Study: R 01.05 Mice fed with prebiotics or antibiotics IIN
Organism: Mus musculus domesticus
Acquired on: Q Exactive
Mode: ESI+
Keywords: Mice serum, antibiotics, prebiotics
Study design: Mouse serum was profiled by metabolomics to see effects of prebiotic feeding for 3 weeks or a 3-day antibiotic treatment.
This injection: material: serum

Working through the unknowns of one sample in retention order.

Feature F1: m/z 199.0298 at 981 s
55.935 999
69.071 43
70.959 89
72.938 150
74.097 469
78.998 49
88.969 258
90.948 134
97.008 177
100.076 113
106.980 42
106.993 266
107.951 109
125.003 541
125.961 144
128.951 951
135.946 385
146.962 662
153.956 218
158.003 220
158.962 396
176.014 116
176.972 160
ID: Likely inorganic or metal-containing ion.

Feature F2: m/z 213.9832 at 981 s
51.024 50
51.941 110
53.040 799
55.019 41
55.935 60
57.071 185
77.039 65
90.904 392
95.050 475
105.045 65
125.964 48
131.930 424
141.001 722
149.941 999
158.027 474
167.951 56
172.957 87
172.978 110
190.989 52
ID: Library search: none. No formula scored well.

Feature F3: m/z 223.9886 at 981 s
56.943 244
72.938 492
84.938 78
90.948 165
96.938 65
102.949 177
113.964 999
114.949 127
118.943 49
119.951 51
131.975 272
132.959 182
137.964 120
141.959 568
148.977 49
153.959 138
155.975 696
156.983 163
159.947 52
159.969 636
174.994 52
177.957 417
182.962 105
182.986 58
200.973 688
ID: Likely inorganic or metal-containing ion.

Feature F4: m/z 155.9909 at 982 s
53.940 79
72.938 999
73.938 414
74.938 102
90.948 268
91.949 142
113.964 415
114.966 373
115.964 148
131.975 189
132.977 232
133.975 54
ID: Likely inorganic or metal-containing ion.

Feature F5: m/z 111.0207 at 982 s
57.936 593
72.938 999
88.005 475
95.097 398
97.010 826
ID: Tentative composition C2H8O3P+. A better scan would help confirm this. Some main peaks are unassigned, so the spectrum may be mixed.

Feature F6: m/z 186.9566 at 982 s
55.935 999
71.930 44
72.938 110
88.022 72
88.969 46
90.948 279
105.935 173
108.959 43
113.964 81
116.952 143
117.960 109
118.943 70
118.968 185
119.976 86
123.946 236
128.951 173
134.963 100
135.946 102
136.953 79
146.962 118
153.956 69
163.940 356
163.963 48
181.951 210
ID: Likely inorganic or metal-containing ion.

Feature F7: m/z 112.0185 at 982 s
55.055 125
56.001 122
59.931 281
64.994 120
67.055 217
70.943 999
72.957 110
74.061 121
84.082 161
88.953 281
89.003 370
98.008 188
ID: Likely inorganic or metal-containing ion. A better scan would help confirm this.

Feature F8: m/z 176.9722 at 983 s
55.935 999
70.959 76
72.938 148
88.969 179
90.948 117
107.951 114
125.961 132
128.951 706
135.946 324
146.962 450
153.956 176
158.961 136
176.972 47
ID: Likely inorganic or metal-containing ion.

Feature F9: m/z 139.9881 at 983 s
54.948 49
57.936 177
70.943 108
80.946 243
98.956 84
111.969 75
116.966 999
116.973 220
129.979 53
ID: Likely inorganic or metal-containing ion.

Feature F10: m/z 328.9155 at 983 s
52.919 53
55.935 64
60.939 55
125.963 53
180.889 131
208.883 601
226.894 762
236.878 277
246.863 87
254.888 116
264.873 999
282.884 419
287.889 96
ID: Likely inorganic or metal-containing ion.

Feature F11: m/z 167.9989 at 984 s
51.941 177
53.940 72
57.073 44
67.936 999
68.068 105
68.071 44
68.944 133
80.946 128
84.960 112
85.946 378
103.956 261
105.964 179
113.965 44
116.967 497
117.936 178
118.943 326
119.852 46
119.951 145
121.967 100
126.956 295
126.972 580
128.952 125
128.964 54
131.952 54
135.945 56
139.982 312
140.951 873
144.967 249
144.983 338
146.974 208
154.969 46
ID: Likely inorganic or metal-containing ion.

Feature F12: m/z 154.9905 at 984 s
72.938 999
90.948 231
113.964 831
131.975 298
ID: Likely inorganic or metal-containing ion.

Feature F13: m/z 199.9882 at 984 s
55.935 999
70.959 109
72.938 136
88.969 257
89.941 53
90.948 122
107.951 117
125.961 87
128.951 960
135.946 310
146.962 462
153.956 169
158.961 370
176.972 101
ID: Likely inorganic or metal-containing ion.

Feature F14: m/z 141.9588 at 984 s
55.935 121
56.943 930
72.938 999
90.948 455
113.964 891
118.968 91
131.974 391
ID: Likely inorganic or metal-containing ion.

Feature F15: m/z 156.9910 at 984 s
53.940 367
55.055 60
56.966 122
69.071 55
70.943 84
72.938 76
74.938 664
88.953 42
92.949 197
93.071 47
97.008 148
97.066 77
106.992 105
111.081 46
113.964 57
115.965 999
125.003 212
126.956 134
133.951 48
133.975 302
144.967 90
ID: Likely inorganic or metal-containing ion.

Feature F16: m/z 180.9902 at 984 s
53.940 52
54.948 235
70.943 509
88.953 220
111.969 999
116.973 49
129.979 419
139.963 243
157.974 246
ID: Likely inorganic or metal-containing ion.
